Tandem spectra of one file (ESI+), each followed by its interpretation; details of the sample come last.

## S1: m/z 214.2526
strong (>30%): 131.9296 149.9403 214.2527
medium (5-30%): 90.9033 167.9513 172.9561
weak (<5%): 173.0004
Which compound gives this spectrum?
Tentative composition C14H32N+. Much of the strong signal is not assigned to this ion. Observed at 5.4 min.

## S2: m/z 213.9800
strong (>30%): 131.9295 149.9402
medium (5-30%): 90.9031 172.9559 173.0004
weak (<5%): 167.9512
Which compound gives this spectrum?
Likely inorganic or metal-containing ion. Confidence 0.80. Observed at 5.5 min.

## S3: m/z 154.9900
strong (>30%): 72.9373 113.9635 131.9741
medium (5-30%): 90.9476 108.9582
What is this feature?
Likely inorganic or metal-containing ion. Confidence 0.80. Observed at 5.5 min.

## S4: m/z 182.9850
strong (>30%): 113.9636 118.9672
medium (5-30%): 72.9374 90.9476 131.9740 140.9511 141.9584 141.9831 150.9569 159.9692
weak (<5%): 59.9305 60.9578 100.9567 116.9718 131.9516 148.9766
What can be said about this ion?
Likely inorganic or metal-containing ion. Confidence 0.80. Observed at 5.6 min.

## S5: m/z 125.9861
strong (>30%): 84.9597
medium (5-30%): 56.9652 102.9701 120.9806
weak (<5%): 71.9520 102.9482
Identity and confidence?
Reads as calcium adduct ion (CaC3H4NO2+). Confidence 0.65. Observed at 5.5 min.

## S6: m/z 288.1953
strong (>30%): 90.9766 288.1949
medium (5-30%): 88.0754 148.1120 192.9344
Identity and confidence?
Tentative composition C18H26NO2+. This scan alone may not settle the call. Observed at 5.5 min.

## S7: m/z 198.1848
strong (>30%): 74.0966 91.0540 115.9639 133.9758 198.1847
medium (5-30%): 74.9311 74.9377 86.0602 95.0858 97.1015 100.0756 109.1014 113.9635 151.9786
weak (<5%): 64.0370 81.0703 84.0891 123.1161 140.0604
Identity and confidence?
The ion is C12H24NO+. This scan alone may not settle the call. Much of the strong signal is not assigned to this ion. Observed at 5.5 min.

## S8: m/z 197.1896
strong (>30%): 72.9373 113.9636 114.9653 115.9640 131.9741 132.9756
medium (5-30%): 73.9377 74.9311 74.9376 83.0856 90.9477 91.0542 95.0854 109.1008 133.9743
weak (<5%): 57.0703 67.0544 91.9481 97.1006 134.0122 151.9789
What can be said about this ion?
Tentative composition C13H25O+. This ion alone may not settle the call. Much of the strong signal is not assigned to this ion. Observed at 5.5 min.

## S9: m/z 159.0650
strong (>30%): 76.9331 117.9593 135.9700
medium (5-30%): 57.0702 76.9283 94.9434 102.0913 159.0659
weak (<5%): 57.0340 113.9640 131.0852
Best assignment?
Likely inorganic or metal-containing ion. Confidence 0.80. Observed at 5.4 min.

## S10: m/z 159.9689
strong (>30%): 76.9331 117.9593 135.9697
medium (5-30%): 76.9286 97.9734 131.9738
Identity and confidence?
Likely inorganic or metal-containing ion. Confidence 0.80. Observed at 5.4 min.

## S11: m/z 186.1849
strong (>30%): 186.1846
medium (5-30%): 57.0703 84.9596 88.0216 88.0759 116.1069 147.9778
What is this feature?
The ion is C11H24NO+. Observed at 5.5 min.

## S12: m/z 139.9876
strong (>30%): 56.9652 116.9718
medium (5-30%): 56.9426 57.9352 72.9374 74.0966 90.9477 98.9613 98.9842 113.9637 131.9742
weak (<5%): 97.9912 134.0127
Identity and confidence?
Likely inorganic or metal-containing ion. Confidence 0.80. Observed at 5.6 min.

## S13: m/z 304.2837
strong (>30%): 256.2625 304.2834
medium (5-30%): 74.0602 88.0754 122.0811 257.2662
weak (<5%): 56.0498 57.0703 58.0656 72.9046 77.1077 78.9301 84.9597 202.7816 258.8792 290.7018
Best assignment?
Tentatively N,N-bis(2-hydroxyethyl)tridecan-1-amine oxide, CCCCCCCCCCCCC[N+]([O-])(CCO)CCO or a related isomer (C17H37NO3, [M+H]+). Confidence 0.52. Observed at 5.4 min.
Peak assignments: 56.0498: C3H6N+ | 57.0703: C4H9+ | 58.0656: C3H8N+ | 74.0602: C3H8NO+ | 88.0754: C4H10NO+ | 122.0811: C4H12NO3+ | 256.2625: C16H34NO+ (loss of CH4O2) | 304.2834: precursor
Ranked candidates for C17H37NO3 [M+H]+: 0.52 N,N-bis(2-hydroxyethyl)tridecan-1-amine oxide, CCCCCCCCCCCCC[N+]([O-])(CCO)CCO | 0.48 something else

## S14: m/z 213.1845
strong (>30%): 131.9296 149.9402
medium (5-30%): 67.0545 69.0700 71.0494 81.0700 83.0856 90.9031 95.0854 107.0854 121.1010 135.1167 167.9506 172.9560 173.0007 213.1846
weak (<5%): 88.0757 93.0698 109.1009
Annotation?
Ion C13H25O2+, likely [M+H]+ of C13H24O2; structure open. Much of the strong signal is not assigned to this ion. Observed at 5.4 min.

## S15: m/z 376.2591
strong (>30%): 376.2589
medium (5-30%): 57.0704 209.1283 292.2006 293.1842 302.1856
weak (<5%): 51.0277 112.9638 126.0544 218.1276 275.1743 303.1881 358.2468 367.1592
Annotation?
[M+H]+ of C21H33N3O3, probably CC(C)(C)C(=O)Nc1cc(NC(=O)C(C)(C)C)cc(NC(=O)C(C)(C)C)c1. Confidence 0.76. Observed at 5.4 min.
Peak assignments: 57.0704: C4H9+ from *C(C)(C)C | 126.0544: C6H8NO2+ | 209.1283: C11H17N2O2+ | 275.1743: C16H23N2O2+ from *c1cc(NC(=O)C(C)(C)C)cc(NC(=O)C(C)(C)C)c1 | 292.2006: C16H26N3O2+ from *Nc1cc(NC(=O)C(C)(C)C)cc(NC(=O)C(C)(C)C)c1 | 302.1856: C17H24N3O2+ (loss of C4H10O) | 376.2589: precursor
Ranked candidates for C21H33N3O3 [M+H]+: 0.76 CC(C)(C)C(=O)Nc1cc(NC(=O)C(C)(C)C)cc(NC(=O)C(C)(C)C)c1 | 0.24 something else

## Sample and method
Organism: Homo sapiens
Mass spectrometer: Q Exactive
Preparation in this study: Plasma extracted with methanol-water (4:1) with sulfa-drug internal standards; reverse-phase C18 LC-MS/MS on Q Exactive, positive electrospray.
Clinical group: sleep deprivation
Time: Visit2
Method: C18 positive mode Q Exactive
Sampling clock time: 5:20
Extract: methanol-water (4:1)
Material: blood plasma
Data set: ONR Primary - Human-Plasma
Accession: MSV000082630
